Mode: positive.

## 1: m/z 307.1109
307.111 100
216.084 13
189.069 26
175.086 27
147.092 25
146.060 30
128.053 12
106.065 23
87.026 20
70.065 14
Tentative composition C15H19N2O3S+. A better scan would help confirm this. Estimated probability 0.73. Observed at 204 s.
Peak formulas, by exact mass: 307.111 = C15H19N2O3S+ (precursor) | 216.084 = C13H14NS+ (loss of C2H5NO3) | 189.069 = C7H13N2O2S+ | 175.086 = C10H11N2O+ | 147.092 = C9H11N2+ | 146.060 = C9H8NO+ | 128.053 = C6H10NS+ | 106.065 = C7H8N+ | 87.026 = C4H7S+ | 70.065 = C4H8N+

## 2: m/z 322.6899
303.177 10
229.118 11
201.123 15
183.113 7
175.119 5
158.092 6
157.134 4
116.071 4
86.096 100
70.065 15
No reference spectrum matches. No formula scored well. Fragments with one fitting formula: 86.096 C5H12N+, 70.065 C4H8N+. Possible markers: 86.096 (leucine or isoleucine immonium). Observed at 212 s.

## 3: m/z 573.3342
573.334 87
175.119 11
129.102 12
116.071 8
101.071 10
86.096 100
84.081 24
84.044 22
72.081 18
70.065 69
Tentative composition C24H45N8O8+. Estimated probability 0.64. Observed at 216 s.
Peak formulas, by exact mass: 573.334 = C24H45N8O8+ (precursor) | 175.119 = C6H15N4O2+ | 129.102 = C6H13N2O+ | 116.071 = C5H10NO2+ | 101.071 = C4H9N2O+ | 86.096 = C5H12N+ | 84.081 = C5H10N+ | 84.044 = C4H6NO+ | 72.081 = C4H10N+ | 70.065 = C4H8N+

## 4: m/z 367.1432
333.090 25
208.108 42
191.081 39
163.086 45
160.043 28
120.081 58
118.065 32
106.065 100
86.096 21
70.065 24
Likely formula C16H22N4O4S ([M+H]+, ion C16H23N4O4S+). Estimated probability 0.74. Observed at 209 s.
Peak formulas, by exact mass: 208.108 = C10H14N3O2+ | 191.081 = C10H11N2O2+ | 163.086 = C9H11N2O+ | 160.043 = C6H10NO2S+ | 120.081 = C8H10N+ | 118.065 = C8H8N+ | 106.065 = C7H8N+ | 86.096 = C5H12N+ | 70.065 = C4H8N+
Possible structures (probability): 0.19 Ampicillin, CC1(C)SC2C(NC(=O)C(N)c3ccccc3)C(=O)N2C1C(=O)O as [M+NH4]+ | 0.07 CC1(C)SC(C(NC(=O)C(N)c2ccccc2)C(N)=O)NC1C(=O)O as [M+H]+ (in silico) | 0.74 other

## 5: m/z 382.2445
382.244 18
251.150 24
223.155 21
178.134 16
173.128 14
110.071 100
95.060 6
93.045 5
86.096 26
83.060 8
[M+H]+ of C18H31N5O4; a weak lead is CCC(C)C(N)C(=O)NC(Cc1cnc[nH]1)C(=O)NC(CC(C)C)C(=O)O or something close to it. Class: Polypeptides. Estimated probability 0.52. Observed at 209 s.
Peak formulas, by exact mass: 382.244 = C18H32N5O4+ (precursor) | 251.150 = C12H19N4O2+ | 223.155 = C11H19N4O+ | 178.134 = C10H16N3+ | 173.128 = C8H17N2O2+ | 110.071 = C5H8N3+ | 95.060 = C5H7N2+ | 93.045 = C5H5N2+ | 86.096 = C5H12N+ | 83.060 = C4H7N2+
Possible structures for C18H31N5O4 [M+H]+ (probability): 0.15 CC(C)CC(N)C(=O)NC(Cc1cnc[nH]1)C(=O)NC(CC(C)C)C(=O)O | 0.09 CCC(C)C(NC(=O)C(Cc1cnc[nH]1)NC(=O)C(N)CC(C)C)C(=O)O | 0.05 CCC(C)C(N)C(=O)NC(Cc1cnc[nH]1)C(=O)NC(CC(C)C)C(=O)O | 0.04 CCC(C)C(N)C(=O)NC(Cc1cnc[nH]1)C(=O)NC(C(=O)O)C(C)CC | 0.67 other

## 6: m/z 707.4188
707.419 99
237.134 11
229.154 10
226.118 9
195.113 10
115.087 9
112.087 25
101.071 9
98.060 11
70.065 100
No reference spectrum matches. Tentative formulas, best first: C31H59N6O12+ 0.36; C36H59N4O10+ 0.10. Fragments with one fitting formula: 115.087 C5H11N2O+, 112.087 C5H10N3+, 101.071 C4H9N2O+, 98.060 C5H8NO+, 70.065 C4H8N+. Possible markers: 70.065 (proline immonium). Observed at 211 s.

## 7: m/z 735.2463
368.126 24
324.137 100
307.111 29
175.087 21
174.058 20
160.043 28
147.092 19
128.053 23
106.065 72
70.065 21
Tentative composition C32H43N6O10S2+. Estimated probability 0.89. Observed at 199 s.
Peak formulas, by exact mass: 175.087 = C10H11N2O+ | 174.058 = C7H12NO2S+ | 160.043 = C6H10NO2S+ | 147.092 = C9H11N2+ | 128.053 = C6H10NS+ | 106.065 = C7H8N+ | 70.065 = C4H8N+
Possible structures for C16H21N3O5S [2M+H]+ (probability): 0.30 CC1(C)SC(C(NC(=O)C(N)c2ccccc2)C(=O)O)NC1C(=O)O | 0.70 other

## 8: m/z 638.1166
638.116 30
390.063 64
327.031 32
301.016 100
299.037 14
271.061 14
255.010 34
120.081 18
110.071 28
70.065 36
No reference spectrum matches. No formula scored well. Fragments with one fitting formula: 120.081 C8H10N+, 110.071 C5H8N3+, 70.065 C4H8N+. Possible markers: 120.081 (phenylalanine immonium), 110.071 (histidine immonium), 70.065 (proline immonium). Observed at 213 s.

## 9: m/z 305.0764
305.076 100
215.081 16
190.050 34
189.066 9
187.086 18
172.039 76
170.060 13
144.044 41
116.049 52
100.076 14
[M+H]+ of C14H12N2O6; a weak lead is 2-(2-oxo-1,2-dihydroquinoline-4-carboxamido)succinic acid, O=C(O)CC(NC(=O)c1cc(O)nc2ccccc12)C(=O)O or something close to it. Class: Carboxylic acids and derivatives. Estimated probability 0.51. Observed at 198 s.
Peak formulas, by exact mass: 305.076 = C14H13N2O6+ (precursor) | 215.081 = C12H11N2O2+ (loss of C2H2O4) | 190.050 = C10H8NO3+ | 189.066 = C10H9N2O2+ | 187.086 = C11H11N2O+ | 172.039 = C10H6NO2+ | 170.060 = C11H8NO+ | 144.044 = C9H6NO+ | 116.049 = C8H6N+
Possible structures for C14H12N2O6 [M+H]+ (probability): 0.17 2-(2-oxo-1,2-dihydroquinoline-4-carboxamido)succinic acid, O=C(O)CC(NC(=O)c1cc(O)nc2ccccc12)C(=O)O | 0.83 other

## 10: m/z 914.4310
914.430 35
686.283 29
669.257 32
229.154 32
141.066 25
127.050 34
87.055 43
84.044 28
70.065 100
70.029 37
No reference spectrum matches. No formula scored well. Fragments with one fitting formula: 141.066 C6H9N2O2+, 127.050 C5H7N2O2+, 87.055 C3H7N2O+, 84.044 C4H6NO+, 70.065 C4H8N+, 70.029 C3H4NO+. Possible markers: 84.044 (glutamate or glutamine fragment), 70.065 (proline immonium). Observed at 207 s.

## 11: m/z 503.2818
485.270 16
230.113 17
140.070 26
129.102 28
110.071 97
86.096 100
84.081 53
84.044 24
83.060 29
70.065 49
Likely formula C21H38N6O8 ([M+H]+, ion C21H39N6O8+). Estimated probability 0.77. Observed at 200 s.
Peak formulas, by exact mass: 485.270 = C21H37N6O7+ (loss of H2O) | 230.113 = C9H16N3O4+ | 140.070 = C7H10NO2+ | 129.102 = C6H13N2O+ | 110.071 = C5H8N3+ | 86.096 = C5H12N+ | 84.081 = C5H10N+ | 84.044 = C4H6NO+ | 83.060 = C4H7N2+ | 70.065 = C4H8N+
Possible structures for C21H38N6O8 [M+H]+ (probability): 0.12 CC(C)CC(NC(=O)C(C)NC(=O)C(NC(=O)C(N)CCC(N)=O)C(C)O)C(=O)NC(C)C(=O)O (in silico) | 0.88 other

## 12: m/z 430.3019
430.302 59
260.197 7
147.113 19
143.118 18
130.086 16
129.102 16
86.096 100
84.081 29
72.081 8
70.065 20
[M+H]+ of C20H39N5O5; a weak lead is CCC(C)C(N)C(=O)NC(C(=O)NC(C)C(=O)NC(CCCCN)C(=O)O)C(C)C or something close to it. Class: Polypeptides. Estimated probability 0.52. Observed at 202 s.
Peak formulas, by exact mass: 430.302 = C20H40N5O5+ (precursor) | 260.197 = C12H26N3O3+ | 147.113 = C6H15N2O2+ | 143.118 = C7H15N2O+ | 130.086 = C6H12NO2+ | 129.102 = C6H13N2O+ | 86.096 = C5H12N+ | 84.081 = C5H10N+ | 72.081 = C4H10N+ | 70.065 = C4H8N+

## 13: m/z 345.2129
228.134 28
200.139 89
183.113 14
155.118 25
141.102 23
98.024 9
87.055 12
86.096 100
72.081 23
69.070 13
[M+H]+ of C15H28N4O5; a weak lead is Asn-Ile-Val, CCC(C)C(NC(=O)C(N)CC(N)=O)C(=O)NC(C(=O)O)C(C)C or something close to it. Estimated probability 0.52. Observed at 213 s.
Peak formulas, by exact mass: 228.134 = C10H18N3O3+ | 200.139 = C9H18N3O2+ | 183.113 = C9H15N2O2+ | 155.118 = C8H15N2O+ | 141.102 = C7H13N2O+ | 98.024 = C4H4NO2+ | 87.055 = C3H7N2O+ | 86.096 = C5H12N+ | 72.081 = C4H10N+ | 69.070 = C5H9+
Possible structures for C15H28N4O5 [M+H]+ (probability): 0.29 Asn-Ile-Val, CCC(C)C(NC(=O)C(N)CC(N)=O)C(=O)NC(C(=O)O)C(C)C | 0.07 Asn-Leu-Val, CC(C)CC(NC(=O)C(N)CC(N)=O)C(=O)NC(C(=O)O)C(C)C | 0.64 other

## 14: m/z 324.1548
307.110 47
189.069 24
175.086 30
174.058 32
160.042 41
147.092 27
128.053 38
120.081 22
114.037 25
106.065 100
Tentative composition C15H22N3O5+. Observed at 198 s.

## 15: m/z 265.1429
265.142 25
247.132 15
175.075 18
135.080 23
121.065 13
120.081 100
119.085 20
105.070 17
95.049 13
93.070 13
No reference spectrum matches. No formula scored well. Losses from the precursor: H2O to 247.132, C6H10O4 to 119.085. Fragments with one fitting formula: 135.080 C9H11O+, 121.065 C8H9O+, 120.081 C8H10N+, 119.085 C9H11+, 105.070 C8H9+, 95.049 C6H7O+, 93.070 C7H9+. Possible markers: 120.081 (phenylalanine immonium). Observed at 205 s.

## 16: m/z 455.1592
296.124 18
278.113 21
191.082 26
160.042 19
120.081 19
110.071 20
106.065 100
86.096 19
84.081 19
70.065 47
Likely formula C19H26N4O7S ([M+H]+, ion C19H27N4O7S+). Estimated probability 0.87. Observed at 213 s.
Peak formulas, by exact mass: 296.124 = C13H18N3O5+ | 278.113 = C13H16N3O4+ | 191.082 = C10H11N2O2+ | 160.042 = C6H10NO2S+ | 120.081 = C8H10N+ | 110.071 = C5H8N3+ | 106.065 = C7H8N+ | 86.096 = C5H12N+ | 84.081 = C5H10N+ | 70.065 = C4H8N+
Possible structures for C19H26N4O7S [M+H]+ (probability): 0.18 CC1(C)SC(C(NC(=O)C(N)c2ccccc2)C(=O)NC(CO)C(=O)O)NC1C(=O)O (in silico) | 0.82 other

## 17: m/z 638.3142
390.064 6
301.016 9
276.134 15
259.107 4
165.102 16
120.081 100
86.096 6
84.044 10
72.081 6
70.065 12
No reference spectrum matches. No formula scored well. Fragments with one fitting formula: 165.102 C9H13N2O+, 120.081 C8H10N+, 86.096 C5H12N+, 84.044 C4H6NO+, 72.081 C4H10N+, 70.065 C4H8N+. Possible markers: 120.081 (phenylalanine immonium). Observed at 210 s.

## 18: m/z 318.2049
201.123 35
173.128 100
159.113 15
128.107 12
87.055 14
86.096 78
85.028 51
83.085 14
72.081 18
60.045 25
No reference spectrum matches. No formula scored well. Fragments with one fitting formula: 128.107 C7H14NO+, 87.055 C3H7N2O+, 86.096 C5H12N+, 85.028 C4H5O2+, 83.085 C6H11+, 72.081 C4H10N+, 60.045 C2H6NO+. Possible markers: 86.096 (leucine or isoleucine immonium). Observed at 215 s.

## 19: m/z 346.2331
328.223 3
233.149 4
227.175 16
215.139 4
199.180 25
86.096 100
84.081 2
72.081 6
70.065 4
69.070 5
[M+H]+ of C16H31N3O5; a weak lead is Leu-Leu-Thr, CC(C)CC(N)C(=O)NC(CC(C)C)C(=O)NC(C(=O)O)C(C)O or something close to it. Estimated probability 0.51. Observed at 209 s.
Peak formulas, by exact mass: 227.175 = C12H23N2O2+ | 199.180 = C11H23N2O+ | 86.096 = C5H12N+ | 72.081 = C4H10N+ | 70.065 = C4H8N+ | 69.070 = C5H9+

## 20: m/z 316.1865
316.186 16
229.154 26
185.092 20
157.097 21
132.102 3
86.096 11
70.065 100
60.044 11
[M+H]+ of C14H25N3O5; a weak lead is Ser-Pro-Ile, CCC(C)C(NC(=O)C1CCCN1C(=O)C(N)CO)C(=O)O or something close to it. Estimated probability 0.56. Observed at 196 s.
Peak formulas, by exact mass: 316.186 = C14H26N3O5+ (precursor) | 229.154 = C11H21N2O3+ (loss of C3H5NO2) | 185.092 = C8H13N2O3+ | 157.097 = C7H13N2O2+ | 86.096 = C5H12N+ | 70.065 = C4H8N+ | 60.044 = C2H6NO+
Possible structures for C14H25N3O5 [M+H]+ (probability): 0.56 Ser-Pro-Ile, CCC(C)C(NC(=O)C1CCCN1C(=O)C(N)CO)C(=O)O | 0.10 Ser-Pro-Leu, CC(C)CC(NC(=O)C1CCCN1C(=O)C(N)CO)C(=O)O | 0.34 other

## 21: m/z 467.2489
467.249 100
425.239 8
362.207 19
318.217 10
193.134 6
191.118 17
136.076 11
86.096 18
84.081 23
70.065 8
Tentative composition C22H35N4O7+. Class: Carboxylic acids and derivatives. Estimated probability 0.66. Observed at 200 s.
Peak formulas, by exact mass: 467.249 = C22H35N4O7+ (precursor) | 425.239 = C20H33N4O6+ (loss of C2H2O) | 362.207 = C19H28N3O4+ | 318.217 = C18H28N3O2+ | 193.134 = C11H17N2O+ | 191.118 = C11H15N2O+ | 136.076 = C8H10NO+ | 86.096 = C5H12N+ | 84.081 = C5H10N+ | 70.065 = C4H8N+
Possible structures for C22H34N4O7 [M+H]+ (probability): 0.11 CC(=O)NC(CCCCN=c1ccn(CCCCC(NC(C)=O)C(=O)O)c(C)c1O)C(=O)O | 0.89 other

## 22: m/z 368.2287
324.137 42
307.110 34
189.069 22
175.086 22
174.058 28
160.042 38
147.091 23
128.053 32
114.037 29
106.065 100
Likely formula C17H29N5O4 ([M+H]+, ion C17H30N5O4+). A better scan would help confirm this. Estimated probability 0.93. Observed at 196 s.
Peak formulas, by exact mass: 175.086 = C10H11N2O+ | 147.091 = C9H11N2+ | 106.065 = C7H8N+
Possible structures for C17H29N5O4 [M+H]+ (probability): 0.11 CC(C)CC(NC(=O)C(NC(=O)C(N)Cc1cnc[nH]1)C(C)C)C(=O)O | 0.08 CCC(C)C(NC(=O)C(NC(=O)C(N)Cc1cnc[nH]1)C(C)C)C(=O)O | 0.81 other

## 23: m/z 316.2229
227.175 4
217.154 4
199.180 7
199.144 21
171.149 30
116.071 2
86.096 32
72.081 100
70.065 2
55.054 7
Likely CC(C)C(N)C(=O)NC(C(=O)NC(C(=O)O)C(C)C)C(C)C or a close isomer (C15H29N3O4, [M+H]+). Class: Polypeptides. Estimated probability 0.76. Observed at 213 s.
Peak formulas, by exact mass: 217.154 = C10H21N2O3+ (loss of C5H9NO) | 199.180 = C11H23N2O+ | 199.144 = C10H19N2O2+ | 171.149 = C9H19N2O+ | 86.096 = C5H12N+ | 72.081 = C4H10N+ | 55.054 = C4H7+
Possible structures for C15H29N3O4 [M+H]+ (probability): 0.76 CC(C)C(N)C(=O)NC(C(=O)NC(C(=O)O)C(C)C)C(C)C | 0.24 other

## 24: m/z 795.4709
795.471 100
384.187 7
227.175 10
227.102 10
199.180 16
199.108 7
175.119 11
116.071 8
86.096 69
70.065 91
Tentative composition C36H63N10O10+. A better scan would help confirm this. Estimated probability 0.74. Observed at 211 s.
Peak formulas, by exact mass: 795.471 = C36H63N10O10+ (precursor) | 227.175 = C12H23N2O2+ | 227.102 = C10H15N2O4+ | 199.180 = C11H23N2O+ | 199.108 = C9H15N2O3+ | 175.119 = C6H15N4O2+ | 116.071 = C5H10NO2+ | 86.096 = C5H12N+ | 70.065 = C4H8N+

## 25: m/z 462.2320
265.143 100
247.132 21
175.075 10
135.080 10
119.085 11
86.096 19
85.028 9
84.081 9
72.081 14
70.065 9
[M+NH4]+ of C21H32O10; a weak lead is dihydrophaseic acid 4-O-glucoside, CC(C=CC1(O)C2(C)COC1(C)CC(OC1OC(CO)C(O)C(O)C1O)C2)=CC(=O)O or something close to it. Class: Prenol lipids. Estimated probability 0.60. Observed at 205 s.
Peak formulas, by exact mass: 265.143 = C15H21O4+ | 247.132 = C15H19O3+ | 175.075 = C11H11O2+ | 135.080 = C9H11O+ | 119.085 = C9H11+ | 85.028 = C4H5O2+
Possible structures for C21H32O10 [M+NH4]+ (probability): 0.60 dihydrophaseic acid 4-O-glucoside, CC(C=CC1(O)C2(C)COC1(C)CC(OC1OC(CO)C(O)C(O)C1O)C2)=CC(=O)O | 0.07 CC1C2(OC3OC(CO)C(O)C(O)C3O)CC34CC(=O)OC3(CC(O)C4C)C1(C)CO2 | 0.06 CC(C=CC1(O)C2(C)COC1(C)CC(O)C2)=CC(=O)OC1OC(CO)C(O)C(O)C1O | 0.27 other

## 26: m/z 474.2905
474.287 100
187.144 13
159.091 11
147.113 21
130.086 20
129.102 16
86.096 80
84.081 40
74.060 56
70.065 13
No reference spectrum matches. Tentative formulas, best first: C21H40N5O7+ 0.18. Fragments with one fitting formula: 159.091 C10H11N2+, 147.113 C6H15N2O2+, 130.086 C6H12NO2+, 129.102 C6H13N2O+, 86.096 C5H12N+, 84.081 C5H10N+, 74.060 C3H8NO+, 70.065 C4H8N+. Possible markers: 86.096 (leucine or isoleucine immonium), 84.081 (lysine or pipecolate immonium), 70.065 (proline immonium). Observed at 202 s.

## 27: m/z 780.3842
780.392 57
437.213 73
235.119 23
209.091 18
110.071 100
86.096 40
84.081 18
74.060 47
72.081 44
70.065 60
Tentative composition C34H54N9O12+. Estimated probability 0.59. Observed at 201 s.
Peak formulas, by exact mass: 780.392 = C34H54N9O12+ (precursor) | 235.119 = C11H15N4O2+ | 209.091 = C10H13N2O3+ | 110.071 = C5H8N3+ | 86.096 = C5H12N+ | 84.081 = C5H10N+ | 74.060 = C3H8NO+ | 72.081 = C4H10N+ | 70.065 = C4H8N+
Possible structures for C34H53N9O12 [M+H]+ (probability): 0.14 CC(=O)NC(C(=O)NC(C(=O)NC(C(=O)N1CCCC1C(=O)N1CCCC1C(=O)NC(Cc1cnc[nH]1)C(=O)NC(CO)C(=O)O)C(C)C)C(C)O)C(C)O (in silico) | 0.86 other

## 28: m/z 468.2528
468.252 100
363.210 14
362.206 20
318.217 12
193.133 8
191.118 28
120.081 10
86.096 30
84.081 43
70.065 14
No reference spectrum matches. Tentative formulas, best first: C23H38N3O5S+ 0.14. Fragments with one fitting formula: 120.081 C8H10N+, 86.096 C5H12N+, 84.081 C5H10N+, 70.065 C4H8N+. Possible markers: 120.081 (phenylalanine immonium), 86.096 (leucine or isoleucine immonium), 84.081 (lysine or pipecolate immonium). Observed at 204 s.

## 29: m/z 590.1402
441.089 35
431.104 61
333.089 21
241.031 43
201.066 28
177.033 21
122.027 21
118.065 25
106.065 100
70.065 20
Likely formula C22H31N5O8S3 ([M+H]+, ion C22H32N5O8S3+). Estimated probability 0.87. Observed at 207 s.
Peak formulas, by exact mass: 441.089 = C17H21N4O6S2+ | 431.104 = C16H23N4O6S2+ | 122.027 = C3H8NO2S+ | 118.065 = C8H8N+ | 106.065 = C7H8N+ | 70.065 = C4H8N+
Possible structures for C22H31N5O8S3 [M+H]+ (probability): 0.23 CC1(C)SC(C(NC(=O)C(N)c2ccccc2)C(=O)NC(CSSCC(N)C(=O)O)C(=O)O)NC1C(=O)O (in silico) | 0.77 other

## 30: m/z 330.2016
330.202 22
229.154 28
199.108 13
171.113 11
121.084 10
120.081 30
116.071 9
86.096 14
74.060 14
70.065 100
[M+H]+ of C15H27N3O5; a weak lead is Ile-Thr-Pro, CCC(C)C(N)C(=O)NC(C(=O)N1CCCC1C(=O)O)C(C)O or something close to it. Class: Carboxylic acids and derivatives. Estimated probability 0.51. Observed at 209 s.
Peak formulas, by exact mass: 330.202 = C15H28N3O5+ (precursor) | 229.154 = C11H21N2O3+ | 199.108 = C9H15N2O3+ | 171.113 = C8H15N2O2+ | 120.081 = C8H10N+ | 116.071 = C5H10NO2+ | 86.096 = C5H12N+ | 74.060 = C3H8NO+ | 70.065 = C4H8N+

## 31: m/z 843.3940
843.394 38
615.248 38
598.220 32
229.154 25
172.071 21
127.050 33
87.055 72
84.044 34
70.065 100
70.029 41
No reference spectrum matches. No formula scored well. Fragments with one fitting formula: 172.071 C6H10N3O3+, 127.050 C5H7N2O2+, 87.055 C3H7N2O+, 84.044 C4H6NO+, 70.065 C4H8N+, 70.029 C3H4NO+. Possible markers: 84.044 (glutamate or glutamine fragment), 70.065 (proline immonium). Observed at 208 s.

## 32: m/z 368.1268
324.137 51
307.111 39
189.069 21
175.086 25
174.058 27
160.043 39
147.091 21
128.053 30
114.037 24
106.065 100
[M+H]+ of C16H21N3O5S; a weak lead is CC1(C)SC(C(NC(=O)C(N)c2ccccc2)C(=O)O)NC1C(=O)O or something close to it. Class: Carboxylic acids and derivatives. Estimated probability 0.59. Observed at 203 s.
Peak formulas, by exact mass: 324.137 = C15H22N3O3S+ (loss of CO2) | 307.111 = C15H19N2O3S+ (loss of CH3NO2) | 175.086 = C10H11N2O+ | 174.058 = C7H12NO2S+ | 160.043 = C6H10NO2S+ | 147.091 = C9H11N2+ | 128.053 = C6H10NS+ | 114.037 = C5H8NS+ | 106.065 = C7H8N+
Possible structures for C16H21N3O5S [M+H]+ (probability): 0.59 CC1(C)SC(C(NC(=O)C(N)c2ccccc2)C(=O)O)NC1C(=O)O | 0.41 other

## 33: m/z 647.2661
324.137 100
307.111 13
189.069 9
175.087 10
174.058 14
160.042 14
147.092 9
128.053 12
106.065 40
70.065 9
Tentative composition C30H43N6O6S2+. Class: Carboxylic acids and derivatives. Estimated probability 0.86. Observed at 208 s.
Peak formulas, by exact mass: 175.087 = C10H11N2O+ | 174.058 = C7H12NO2S+ | 160.042 = C6H10NO2S+ | 147.092 = C9H11N2+ | 128.053 = C6H10NS+ | 106.065 = C7H8N+ | 70.065 = C4H8N+

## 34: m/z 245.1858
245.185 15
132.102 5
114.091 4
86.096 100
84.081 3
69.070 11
[M+H]+ of C12H24N2O3; a weak lead is H-Leu-Ile-OH, CCC(C)C(NC(=O)C(N)CC(C)C)C(=O)O or something close to it. Estimated probability 0.57. Observed at 215 s.
Peak formulas, by exact mass: 245.185 = C12H25N2O3+ (precursor) | 132.102 = C6H14NO2+ | 114.091 = C6H12NO+ | 86.096 = C5H12N+ | 69.070 = C5H9+

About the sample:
Species: Mus musculus
Mass spectrometer: Q Exactive
Sample: material: cecum; extract: 70% methanol
Project: BAAT knockout mouse metabolome
